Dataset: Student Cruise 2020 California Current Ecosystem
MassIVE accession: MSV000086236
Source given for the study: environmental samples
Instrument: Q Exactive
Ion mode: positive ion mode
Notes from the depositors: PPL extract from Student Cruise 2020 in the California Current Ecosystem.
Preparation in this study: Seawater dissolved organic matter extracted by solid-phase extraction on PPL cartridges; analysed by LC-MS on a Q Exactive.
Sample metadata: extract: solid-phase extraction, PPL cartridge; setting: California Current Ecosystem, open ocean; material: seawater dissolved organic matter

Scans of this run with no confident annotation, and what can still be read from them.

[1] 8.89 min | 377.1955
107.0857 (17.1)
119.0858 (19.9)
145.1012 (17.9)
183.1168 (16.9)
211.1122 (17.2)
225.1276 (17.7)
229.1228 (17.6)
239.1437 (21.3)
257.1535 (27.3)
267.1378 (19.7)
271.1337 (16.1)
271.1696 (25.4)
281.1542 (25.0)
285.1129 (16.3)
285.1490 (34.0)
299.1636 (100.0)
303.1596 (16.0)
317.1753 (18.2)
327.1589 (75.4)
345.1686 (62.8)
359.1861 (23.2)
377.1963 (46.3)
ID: Likely formula C21H28O6 ([M+H]+, ion C21H29O6+).
Peak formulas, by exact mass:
107.0857: C8H11+
119.0858: C9H11+
145.1012: C11H13+
183.1168: C14H15+
211.1122: C15H15O+
225.1276: C16H17O+
229.1228: C15H17O2+
239.1437: C17H19O+
257.1535: C17H21O2+
267.1378: C18H19O2+
271.1337: C17H19O3+
271.1696: C18H23O2+
281.1542: C19H21O2+ (C2H8O4 lost)
285.1490: C18H21O3+ (C3H8O3 lost)
303.1596: C18H23O4+ (C3H6O2 lost)
317.1753: C19H25O4+ (C2H4O2 lost)
327.1589: C20H23O4+ (CH6O2 lost)
359.1861: C21H27O5+ (H2O lost)
377.1963: C21H29O6+ precursor

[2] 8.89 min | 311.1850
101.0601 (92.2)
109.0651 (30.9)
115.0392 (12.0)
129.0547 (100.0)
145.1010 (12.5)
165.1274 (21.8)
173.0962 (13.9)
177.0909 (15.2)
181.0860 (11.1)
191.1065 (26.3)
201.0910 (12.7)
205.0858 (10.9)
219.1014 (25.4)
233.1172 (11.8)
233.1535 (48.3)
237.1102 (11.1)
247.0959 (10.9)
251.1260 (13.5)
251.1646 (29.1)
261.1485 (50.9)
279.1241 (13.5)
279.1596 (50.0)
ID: Likely formula C17H26O5 ([M+H]+, ion C17H27O5+).
Peak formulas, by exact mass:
101.0601: C5H9O2+
109.0651: C7H9O+
115.0392: C5H7O3+
129.0547: C6H9O3+
145.1010: C11H13+
165.1274: C11H17O+
177.0909: C11H13O2+
181.0860: C10H13O3+
191.1065: C12H15O2+
233.1172: C14H17O3+ (C3H10O2 lost)
233.1535: C15H21O2+ (C2H6O3 lost)
251.1646: C15H23O3+ (C2H4O2 lost)
261.1485: C16H21O3+ (CH6O2 lost)
279.1596: C16H23O4+ (CH4O lost)

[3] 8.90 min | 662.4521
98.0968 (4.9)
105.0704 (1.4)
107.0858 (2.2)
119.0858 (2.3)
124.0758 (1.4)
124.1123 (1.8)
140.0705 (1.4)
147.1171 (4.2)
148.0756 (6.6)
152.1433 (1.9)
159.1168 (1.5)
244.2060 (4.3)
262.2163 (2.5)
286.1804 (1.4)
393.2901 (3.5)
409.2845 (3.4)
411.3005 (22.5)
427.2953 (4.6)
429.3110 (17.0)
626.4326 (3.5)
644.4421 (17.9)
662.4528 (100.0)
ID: Tentative composition C40H60N3O5+.
Peak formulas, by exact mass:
98.0968: C6H12N+
105.0704: C8H9+
107.0858: C8H11+
119.0858: C9H11+
124.0758: C7H10NO+
124.1123: C8H14N+
140.0705: C7H10NO2+
147.1171: C11H15+
148.0756: C9H10NO+
152.1433: C10H18N+
159.1168: C12H15+
244.2060: C17H26N+
262.2163: C17H28NO+
286.1804: C18H24NO2+
393.2901: C26H37N2O+
409.2845: C23H39NO5+•
411.3005: C26H39N2O2+
427.2953: C26H39N2O3+
429.3110: C26H41N2O3+
626.4326: C40H56N3O3+ (2 H2O lost)
644.4421: C40H58N3O4+ (H2O lost)
662.4528: C40H60N3O5+ precursor

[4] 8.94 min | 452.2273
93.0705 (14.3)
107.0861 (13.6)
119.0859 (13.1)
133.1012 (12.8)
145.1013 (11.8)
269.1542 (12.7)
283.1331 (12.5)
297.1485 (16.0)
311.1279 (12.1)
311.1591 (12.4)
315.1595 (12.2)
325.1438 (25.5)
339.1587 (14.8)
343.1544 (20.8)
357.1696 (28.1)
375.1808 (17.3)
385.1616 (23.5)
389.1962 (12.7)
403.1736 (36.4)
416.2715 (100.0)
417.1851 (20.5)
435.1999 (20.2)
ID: Likely formula C23H30O8 ([M+NH4]+, ion C23H34NO8+).
Peak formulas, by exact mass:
93.0705: C7H9+
107.0861: C8H11+
119.0859: C9H11+
133.1012: C10H13+
145.1013: C11H13+
269.1542: C18H21O2+
315.1595: C19H23O4+
325.1438: C20H21O4+
343.1544: C20H23O5+
357.1696: C21H25O5+ (C2H9NO3 lost)
375.1808: C21H27O6+ (C2H7NO2 lost)
389.1962: C22H29O6+ (CH5NO2 lost)

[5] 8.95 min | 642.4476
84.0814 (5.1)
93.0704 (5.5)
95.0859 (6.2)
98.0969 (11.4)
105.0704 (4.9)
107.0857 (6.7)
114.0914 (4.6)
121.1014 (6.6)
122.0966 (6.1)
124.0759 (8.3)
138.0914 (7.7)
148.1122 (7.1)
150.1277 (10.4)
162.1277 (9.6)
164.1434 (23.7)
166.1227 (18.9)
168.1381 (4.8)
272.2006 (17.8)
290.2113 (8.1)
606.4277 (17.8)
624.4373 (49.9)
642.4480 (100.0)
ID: Tentative composition C37H60N3O6+.
Peak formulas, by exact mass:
84.0814: C5H10N+
93.0704: C7H9+
95.0859: C7H11+
98.0969: C6H12N+
105.0704: C8H9+
107.0857: C8H11+
114.0914: C6H12NO+
121.1014: C9H13+
122.0966: C8H12N+
124.0759: C7H10NO+
138.0914: C8H12NO+
148.1122: C10H14N+
150.1277: C10H16N+
162.1277: C11H16N+
164.1434: C11H18N+
166.1227: C10H16NO+
168.1381: C10H18NO+
290.2113: C18H28NO2+
606.4277: C37H56N3O4+ (2 H2O lost)
624.4373: C37H58N3O5+ (H2O lost)
642.4480: C37H60N3O6+ precursor

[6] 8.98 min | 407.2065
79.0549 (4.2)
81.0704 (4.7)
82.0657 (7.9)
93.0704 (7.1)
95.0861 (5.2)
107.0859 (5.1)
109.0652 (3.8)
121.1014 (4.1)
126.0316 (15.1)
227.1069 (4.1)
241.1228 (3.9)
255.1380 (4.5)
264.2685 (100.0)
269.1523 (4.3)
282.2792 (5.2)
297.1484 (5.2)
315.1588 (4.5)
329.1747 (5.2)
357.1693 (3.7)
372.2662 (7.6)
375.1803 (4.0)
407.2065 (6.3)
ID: Likely formula C22H30O7 ([M+H]+, ion C22H31O7+). Much of the strong signal is not assigned to this ion.

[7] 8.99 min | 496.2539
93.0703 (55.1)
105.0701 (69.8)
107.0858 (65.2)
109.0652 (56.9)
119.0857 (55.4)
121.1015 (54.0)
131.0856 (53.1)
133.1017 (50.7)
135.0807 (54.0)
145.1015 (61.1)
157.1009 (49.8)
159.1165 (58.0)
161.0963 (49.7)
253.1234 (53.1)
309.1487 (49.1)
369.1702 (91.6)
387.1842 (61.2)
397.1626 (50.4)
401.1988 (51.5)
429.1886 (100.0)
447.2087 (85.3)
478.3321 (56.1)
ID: Likely formula C25H34O9 ([M+NH4]+, ion C25H38NO9+).
Peak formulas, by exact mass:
93.0703: C7H9+
105.0701: C8H9+
107.0858: C8H11+
109.0652: C7H9O+
119.0857: C9H11+
121.1015: C9H13+
131.0856: C10H11+
133.1017: C10H13+
135.0807: C9H11O+
145.1015: C11H13+
157.1009: C12H13+
159.1165: C12H15+
161.0963: C11H13O+
253.1234: C17H17O2+
369.1702: C22H25O5+

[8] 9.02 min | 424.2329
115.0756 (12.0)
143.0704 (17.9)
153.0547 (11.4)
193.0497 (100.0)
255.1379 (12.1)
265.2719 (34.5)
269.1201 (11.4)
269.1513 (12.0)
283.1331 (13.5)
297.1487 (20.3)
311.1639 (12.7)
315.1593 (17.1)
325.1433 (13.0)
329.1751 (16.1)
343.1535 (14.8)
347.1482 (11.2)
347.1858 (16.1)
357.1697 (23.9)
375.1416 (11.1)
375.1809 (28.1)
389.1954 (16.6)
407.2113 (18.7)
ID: Likely formula C22H30O7 ([M+NH4]+, ion C22H34NO7+).
Peak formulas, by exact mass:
115.0756: C6H11O2+
143.0704: C7H11O3+
153.0547: C8H9O3+
193.0497: C10H9O4+
297.1487: C19H21O3+
311.1639: C20H23O3+
315.1593: C19H23O4+
325.1433: C20H21O4+ (C2H13NO3 lost)
329.1751: C20H25O4+ (C2H9NO3 lost)
347.1858: C20H27O5+ (C2H7NO2 lost)
357.1697: C21H25O5+ (CH9NO2 lost)
375.1809: C21H27O6+ (CH7NO lost)

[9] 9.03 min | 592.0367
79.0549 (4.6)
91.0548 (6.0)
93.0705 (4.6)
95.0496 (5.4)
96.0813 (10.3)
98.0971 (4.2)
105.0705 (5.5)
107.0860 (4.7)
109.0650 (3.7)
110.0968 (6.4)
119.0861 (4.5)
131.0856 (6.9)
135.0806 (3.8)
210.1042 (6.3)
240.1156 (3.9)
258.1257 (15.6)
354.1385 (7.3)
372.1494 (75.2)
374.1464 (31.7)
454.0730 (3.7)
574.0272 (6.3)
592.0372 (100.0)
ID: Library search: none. No formula scored well. By mass alone: 135.0806 C9H11O+, 131.0856 C10H11+, 119.0861 C9H11+, 110.0968 C7H12N+, 107.0860 C8H11+, 105.0705 C8H9+, 98.0971 C6H12N+, 96.0813 C6H10N+, 95.0496 C6H7O+, 93.0705 C7H9+, 91.0548 C7H7+, 79.0549 C6H7+.

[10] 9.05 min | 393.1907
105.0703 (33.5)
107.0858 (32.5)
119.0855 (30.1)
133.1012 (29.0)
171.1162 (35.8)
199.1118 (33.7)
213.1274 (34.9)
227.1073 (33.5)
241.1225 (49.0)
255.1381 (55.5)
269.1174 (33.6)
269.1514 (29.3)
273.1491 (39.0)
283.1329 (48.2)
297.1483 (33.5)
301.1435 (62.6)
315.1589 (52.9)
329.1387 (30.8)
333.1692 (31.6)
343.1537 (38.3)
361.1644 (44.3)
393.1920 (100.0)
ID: Likely formula C21H28O7 ([M+H]+, ion C21H29O7+).
Peak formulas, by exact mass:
105.0703: C8H9+
107.0858: C8H11+
119.0855: C9H11+
133.1012: C10H13+
199.1118: C14H15O+
213.1274: C15H17O+
227.1073: C15H15O2+
241.1225: C16H17O2+
255.1381: C17H19O2+
273.1491: C17H21O3+
283.1329: C18H19O3+
297.1483: C19H21O3+ (C2H8O4 lost)
301.1435: C18H21O4+ (C3H8O3 lost)
315.1589: C19H23O4+ (C2H6O3 lost)
329.1387: C19H21O5+ (C2H8O2 lost)
343.1537: C20H23O5+ (CH6O2 lost)
361.1644: C20H25O6+ (CH4O lost)
393.1920: C21H29O7+ precursor

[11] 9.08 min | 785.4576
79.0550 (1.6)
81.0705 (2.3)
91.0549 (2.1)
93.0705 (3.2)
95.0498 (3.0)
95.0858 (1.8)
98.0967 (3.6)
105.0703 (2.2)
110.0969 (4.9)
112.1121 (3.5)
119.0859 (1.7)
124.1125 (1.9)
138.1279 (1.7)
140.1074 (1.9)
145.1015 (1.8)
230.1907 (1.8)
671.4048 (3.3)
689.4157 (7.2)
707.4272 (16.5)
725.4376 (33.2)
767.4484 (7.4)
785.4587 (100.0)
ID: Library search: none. No formula scored well. Precursor loses H2O to 767.4484, C2H4O2 to 725.4376. By mass alone: 145.1015 C11H13+, 140.1074 C8H14NO+, 138.1279 C9H16N+, 124.1125 C8H14N+, 119.0859 C9H11+, 112.1121 C7H14N+, 110.0969 C7H12N+, 105.0703 C8H9+, 98.0967 C6H12N+, 95.0858 C7H11+, 95.0498 C6H7O+, 93.0705 C7H9+, 91.0549 C7H7+, 81.0705 C6H9+.

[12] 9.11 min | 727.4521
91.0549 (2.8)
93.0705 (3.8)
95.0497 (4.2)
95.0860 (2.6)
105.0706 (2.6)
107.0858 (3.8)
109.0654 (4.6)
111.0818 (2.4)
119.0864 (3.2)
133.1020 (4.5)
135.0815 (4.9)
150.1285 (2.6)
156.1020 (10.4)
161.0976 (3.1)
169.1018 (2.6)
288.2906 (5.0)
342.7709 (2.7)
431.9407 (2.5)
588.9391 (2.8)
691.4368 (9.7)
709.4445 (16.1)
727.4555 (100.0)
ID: Tentative composition C41H63N2O9+.
Peak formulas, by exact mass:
91.0549: C7H7+
93.0705: C7H9+
95.0497: C6H7O+
95.0860: C7H11+
105.0706: C8H9+
107.0858: C8H11+
109.0654: C7H9O+
119.0864: C9H11+
133.1020: C10H13+
135.0815: C9H11O+
150.1285: C10H16N+
156.1020: C8H14NO2+
161.0976: C11H13O+
169.1018: C13H13+
288.2906: C17H38NO2+
709.4445: C41H61N2O8+ (H2O lost)
727.4555: C41H63N2O9+ precursor

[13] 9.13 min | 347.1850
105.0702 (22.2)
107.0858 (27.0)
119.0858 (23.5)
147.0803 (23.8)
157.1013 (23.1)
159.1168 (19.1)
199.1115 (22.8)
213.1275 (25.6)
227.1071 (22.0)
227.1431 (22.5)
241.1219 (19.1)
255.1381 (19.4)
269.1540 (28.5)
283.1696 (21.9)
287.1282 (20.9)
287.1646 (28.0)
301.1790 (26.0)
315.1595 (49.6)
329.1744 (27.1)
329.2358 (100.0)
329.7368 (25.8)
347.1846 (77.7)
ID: Composition C20H27O5+; not identified further.
Peak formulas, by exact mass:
105.0702: C8H9+
107.0858: C8H11+
119.0858: C9H11+
147.0803: C10H11O+
157.1013: C12H13+
159.1168: C12H15+
199.1115: C14H15O+
213.1275: C15H17O+
227.1071: C15H15O2+
227.1431: C16H19O+
255.1381: C17H19O2+ (C3H8O3 lost)
269.1540: C18H21O2+ (C2H6O3 lost)
283.1696: C19H23O2+ (CH2O2 + H2O lost)
287.1282: C17H19O4+ (C3H8O lost)
287.1646: C18H23O3+ (C2H4O2 lost)
315.1595: C19H23O4+ (CH4O lost)
329.1744: C20H25O4+ (H2O lost)
347.1846: C20H27O5+ precursor

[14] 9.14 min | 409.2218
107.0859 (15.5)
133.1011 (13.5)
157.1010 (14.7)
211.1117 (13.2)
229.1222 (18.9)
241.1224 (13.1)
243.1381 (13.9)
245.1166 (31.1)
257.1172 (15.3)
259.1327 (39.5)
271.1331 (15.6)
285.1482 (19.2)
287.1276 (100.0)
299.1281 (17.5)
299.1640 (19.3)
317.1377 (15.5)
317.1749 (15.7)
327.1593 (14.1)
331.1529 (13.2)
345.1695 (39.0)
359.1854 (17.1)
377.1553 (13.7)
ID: Likely formula C22H32O7 ([M+H]+, ion C22H33O7+).
Peak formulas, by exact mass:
107.0859: C8H11+
133.1011: C10H13+
157.1010: C12H13+
211.1117: C15H15O+
229.1222: C15H17O2+
243.1381: C16H19O2+
259.1327: C16H19O3+
299.1640: C19H23O3+
317.1749: C19H25O4+ (C3H8O3 lost)
327.1593: C20H23O4+ (C2H10O3 lost)
345.1695: C20H25O5+ (C2H8O2 lost)
359.1854: C21H27O5+ (CH6O2 lost)

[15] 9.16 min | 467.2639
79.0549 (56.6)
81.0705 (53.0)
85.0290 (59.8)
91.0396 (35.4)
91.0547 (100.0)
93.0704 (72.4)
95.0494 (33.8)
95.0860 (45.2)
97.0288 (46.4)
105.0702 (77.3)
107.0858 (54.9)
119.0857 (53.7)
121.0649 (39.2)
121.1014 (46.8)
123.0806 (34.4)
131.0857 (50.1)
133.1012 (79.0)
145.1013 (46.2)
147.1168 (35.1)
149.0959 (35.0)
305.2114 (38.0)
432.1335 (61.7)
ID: Likely the lipid MGMG 16:4 (C25H40O9, [M+H-H2O]+).
Peak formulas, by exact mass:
79.0549: C6H7+
81.0705: C6H9+
85.0290: C4H5O2+
91.0396: C3H7O3+
91.0547: C7H7+
93.0704: C7H9+
95.0494: C6H7O+
95.0860: C7H11+
97.0288: C5H5O2+
105.0702: C8H9+
107.0858: C8H11+
119.0857: C9H11+
121.0649: C8H9O+
121.1014: C9H13+
123.0806: C8H11O+
131.0857: C10H11+
133.1012: C10H13+
145.1013: C11H13+
147.1168: C11H15+
149.0959: C10H13O+
305.2114: C19H29O3+

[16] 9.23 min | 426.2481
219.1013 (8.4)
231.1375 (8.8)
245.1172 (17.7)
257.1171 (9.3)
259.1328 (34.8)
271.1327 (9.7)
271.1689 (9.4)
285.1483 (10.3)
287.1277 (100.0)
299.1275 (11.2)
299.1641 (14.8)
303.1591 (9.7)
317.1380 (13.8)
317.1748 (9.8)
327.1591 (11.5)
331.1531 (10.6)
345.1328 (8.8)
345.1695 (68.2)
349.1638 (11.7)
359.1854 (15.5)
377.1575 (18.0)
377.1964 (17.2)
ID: Likely formula C22H32O7 ([M+NH4]+, ion C22H36NO7+). Much of the strong signal is not assigned to this ion.

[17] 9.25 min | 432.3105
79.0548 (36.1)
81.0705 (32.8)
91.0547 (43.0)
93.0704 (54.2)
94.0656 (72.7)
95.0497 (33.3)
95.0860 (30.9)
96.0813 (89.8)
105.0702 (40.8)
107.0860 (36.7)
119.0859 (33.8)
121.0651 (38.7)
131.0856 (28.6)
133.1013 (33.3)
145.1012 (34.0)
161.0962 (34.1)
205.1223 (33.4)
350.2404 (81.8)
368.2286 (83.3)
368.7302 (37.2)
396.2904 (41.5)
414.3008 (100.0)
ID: Tentative composition C26H42NO4+.
Peak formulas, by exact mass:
79.0548: C6H7+
81.0705: C6H9+
91.0547: C7H7+
93.0704: C7H9+
94.0656: C6H8N+
95.0497: C6H7O+
95.0860: C7H11+
96.0813: C6H10N+
105.0702: C8H9+
107.0860: C8H11+
119.0859: C9H11+
121.0651: C8H9O+
131.0856: C10H11+
133.1013: C10H13+
145.1012: C11H13+
161.0962: C11H13O+
205.1223: C13H17O2+
396.2904: C26H38NO2+ (2 H2O lost)
414.3008: C26H40NO3+ (H2O lost)

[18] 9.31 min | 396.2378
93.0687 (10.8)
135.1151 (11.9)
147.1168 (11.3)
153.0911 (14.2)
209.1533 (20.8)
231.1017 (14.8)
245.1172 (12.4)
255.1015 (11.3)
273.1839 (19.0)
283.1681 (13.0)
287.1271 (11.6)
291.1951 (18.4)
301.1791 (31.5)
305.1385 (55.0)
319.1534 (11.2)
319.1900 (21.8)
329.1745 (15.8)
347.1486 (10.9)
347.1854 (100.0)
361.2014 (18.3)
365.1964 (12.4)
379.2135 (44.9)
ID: Likely formula C21H30O6 ([M+NH4]+, ion C21H34NO6+).

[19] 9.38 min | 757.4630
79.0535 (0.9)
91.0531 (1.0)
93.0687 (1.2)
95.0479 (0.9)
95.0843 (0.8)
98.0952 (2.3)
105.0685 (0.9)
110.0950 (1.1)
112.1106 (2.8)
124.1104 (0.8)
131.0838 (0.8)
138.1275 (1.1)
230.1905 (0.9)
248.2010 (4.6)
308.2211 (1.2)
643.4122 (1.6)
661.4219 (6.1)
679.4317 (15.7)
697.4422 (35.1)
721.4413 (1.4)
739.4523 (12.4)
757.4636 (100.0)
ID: Likely formula C42H64N2O10 ([M+H]+, ion C42H65N2O10+).
Peak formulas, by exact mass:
248.2010: C16H26NO+
643.4122: C40H55N2O5+
661.4219: C40H57N2O6+ (C2H8O4 lost)
697.4422: C40H61N2O8+ (C2H4O2 lost)
739.4523: C42H63N2O9+ (H2O lost)
757.4636: C42H65N2O10+ precursor
Candidates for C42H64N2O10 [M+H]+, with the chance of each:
CNCCNCC1(O)C2OC(=O)C=C2C2C(CC3(O)C2(C)CCC2C3(O)CC3CC(C(C)C4CCCC4)CCC4C(O)CCC2(C=O)C34OC(C)=O)C1O (in silico): 0.05
CNCCNCC1(O)C2OC(=O)C=C2C2C(CC3(OC(C)=O)C2(C)CCC2C3(O)CC3CC(C(C)C4CCCC4)CCC4C(O)CCC2(C=O)C34O)C1O (in silico): 0.03
CNCCNCC1(O)C2OC(=O)C=C2C2C(CC3(O)C2(C)CCC2C3(O)CC3CC(C(C)C4CCCC4)CCC4C(OC(C)=O)CCC2(C=O)C34O)C1O (in silico): 0.03
none of these: 0.89

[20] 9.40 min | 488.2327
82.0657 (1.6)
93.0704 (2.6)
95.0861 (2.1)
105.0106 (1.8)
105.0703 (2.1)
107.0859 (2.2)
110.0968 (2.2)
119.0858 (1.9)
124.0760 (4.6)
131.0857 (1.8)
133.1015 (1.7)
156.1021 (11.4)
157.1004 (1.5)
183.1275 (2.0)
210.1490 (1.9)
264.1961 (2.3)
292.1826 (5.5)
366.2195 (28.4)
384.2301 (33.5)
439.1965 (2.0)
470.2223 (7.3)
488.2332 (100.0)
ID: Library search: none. Formula candidates: C23H40NO6P2+, score 0.78. If right, neutral C23H39NO6P2, [M+H]+. Under C23H40NO6P2+: fragment formulas: 470.2223 C23H38NO5P2+, 366.2195 C20H33NO3P+, 264.1961 C16H26NO2+, 210.1490 C12H20NO2+, 156.1021 C8H14NO2+, 133.1015 C10H13+, 131.0857 C10H11+, 124.0760 C7H10NO+, 119.0858 C9H11+, 110.0968 C7H12N+, 107.0859 C8H11+, 105.0703 C8H9+, 95.0861 C7H11+, 93.0704 C7H9+, 82.0657 C5H8N+.

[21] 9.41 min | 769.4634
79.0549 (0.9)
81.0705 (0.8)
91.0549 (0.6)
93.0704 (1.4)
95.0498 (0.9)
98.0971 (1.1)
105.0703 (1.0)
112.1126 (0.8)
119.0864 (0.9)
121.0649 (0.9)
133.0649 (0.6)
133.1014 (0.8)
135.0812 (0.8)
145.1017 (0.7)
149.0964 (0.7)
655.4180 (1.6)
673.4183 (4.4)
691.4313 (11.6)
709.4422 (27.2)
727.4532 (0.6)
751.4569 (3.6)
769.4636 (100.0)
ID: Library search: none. No formula scored well. Precursor loses H2O to 751.4569. By mass alone: 93.0704 C7H9+.

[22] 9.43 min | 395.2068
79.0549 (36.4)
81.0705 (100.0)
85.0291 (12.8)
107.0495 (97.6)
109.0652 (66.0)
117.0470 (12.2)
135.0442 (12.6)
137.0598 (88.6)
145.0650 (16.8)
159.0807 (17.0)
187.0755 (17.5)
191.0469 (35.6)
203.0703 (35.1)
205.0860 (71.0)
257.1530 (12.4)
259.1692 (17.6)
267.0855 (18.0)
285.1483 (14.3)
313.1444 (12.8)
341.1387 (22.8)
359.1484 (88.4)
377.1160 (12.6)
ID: Likely formula C21H30O7 ([M+H]+, ion C21H31O7+).
Peak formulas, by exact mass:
79.0549: C6H7+
81.0705: C6H9+
85.0291: C4H5O2+
107.0495: C7H7O+
109.0652: C7H9O+
135.0442: C8H7O2+
137.0598: C8H9O2+
145.0650: C10H9O+
159.0807: C11H11O+
187.0755: C12H11O2+
203.0703: C12H11O3+
205.0860: C12H13O3+
259.1692: C17H23O2+
285.1483: C18H21O3+
313.1444: C19H21O4+ (C2H10O3 lost)
